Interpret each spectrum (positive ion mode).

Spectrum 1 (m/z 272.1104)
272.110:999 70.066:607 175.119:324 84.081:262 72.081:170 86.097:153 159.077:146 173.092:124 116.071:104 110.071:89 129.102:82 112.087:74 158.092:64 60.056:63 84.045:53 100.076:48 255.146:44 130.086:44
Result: Ion formula probably C10H19NNaO6+. Another ion of the same compound would help confirm this. Confidence 0.72. RT = 0.4 min.
Fragment ions: m/z 272.110 precursor | m/z 130.086 C6H12NO2+ (C4H7NaO4 lost) | m/z 116.071 C5H10NO2+ (C5H9NaO4 lost) | m/z 100.076 C5H10NO+ (C5H9NaO5 lost) | m/z 86.097 C5H12N+ (C5H7NaO6 lost) | m/z 84.081 C5H10N+ (C5H9NaO6 lost) | m/z 84.045 C4H6NO+ (C6H13NaO5 lost) | m/z 72.081 C4H10N+ | m/z 70.066 C4H8N+

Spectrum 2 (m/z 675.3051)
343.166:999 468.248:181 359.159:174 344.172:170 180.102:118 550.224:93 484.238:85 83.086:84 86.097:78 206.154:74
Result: By mass alone: 86.097 C5H12N+, 83.086 C6H11+. Formula: undetermined. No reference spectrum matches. RT = 3.7 min

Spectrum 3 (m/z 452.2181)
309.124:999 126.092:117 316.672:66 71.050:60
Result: Ion C25H30N3O5+, likely [M+H]+ of C25H29N3O5; structure open. Confidence 0.73. RT = 3.9 min.
Fragment ions: m/z 309.124 C18H17N2O3+ (C7H13NO2 lost) | m/z 126.092 C7H12NO+ | m/z 71.050 C4H7O+
Ranked candidates for C25H29N3O5 [M+H]+: Cn1c2ccc(O)cc2c2c(C(=O)N3CCC4(CC3)OCCO4)cn(C3CCCC3)c(=O)c21 (in silico), p=0.10 | Cn1c2ccccc2c2c(C(=O)N3CCC4(CC3)OCCO4)cn(C3CCCC3O)c(=O)c21 (in silico), p=0.04 | Cn1c2cccc(O)c2c2c(C(=O)N3CCC4(CC3)OCCO4)cn(C3CCCC3)c(=O)c21 (in silico), p=0.03 | Cn1c2ccccc2c2c(C(=O)N3CCC4(CC3)OCCO4)cn(C3CCC(O)C3)c(=O)c21 (in silico), p=0.03 | other, p=0.80

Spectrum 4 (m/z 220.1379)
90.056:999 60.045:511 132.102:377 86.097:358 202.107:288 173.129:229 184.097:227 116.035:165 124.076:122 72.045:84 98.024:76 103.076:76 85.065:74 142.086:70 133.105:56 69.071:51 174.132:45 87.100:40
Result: [M+H]+ of C9H18N2O4; a weak lead is Serylleucine, CC(C)CC(NC(=O)C(N)CO)C(=O)O or something close to it. The selected precursor is its M+1 isotope peak. Confidence 0.60. RT = 0.5 min

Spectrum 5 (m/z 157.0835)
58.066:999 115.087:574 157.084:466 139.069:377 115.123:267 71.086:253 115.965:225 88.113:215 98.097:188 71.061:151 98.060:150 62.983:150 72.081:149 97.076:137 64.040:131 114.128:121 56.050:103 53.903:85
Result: By mass alone: 115.087 C5H11N2O+, 98.060 C5H8NO+, 97.076 C5H9N2+, 71.086 C5H11+. Formula: undetermined. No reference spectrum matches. RT = 11.8 min

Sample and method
Sample origin: Rattus norvegicus
Instrument: Q Exactive
Study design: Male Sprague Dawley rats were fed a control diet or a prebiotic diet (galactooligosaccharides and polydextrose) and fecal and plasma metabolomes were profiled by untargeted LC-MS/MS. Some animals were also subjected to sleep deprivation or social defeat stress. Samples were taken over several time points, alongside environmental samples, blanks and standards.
Extract: methanol-water methanol-water (1:1)
Method: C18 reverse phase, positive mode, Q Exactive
Strain: Sprague Dawley
Time: time point 4
Treatment: control diet
Latitude and longitude as deposited: 42.06 N, 87.67 W
Sleep: ad libitum
Material: feces
Dataset: ONR Primary - Stool and Plasma
Tags: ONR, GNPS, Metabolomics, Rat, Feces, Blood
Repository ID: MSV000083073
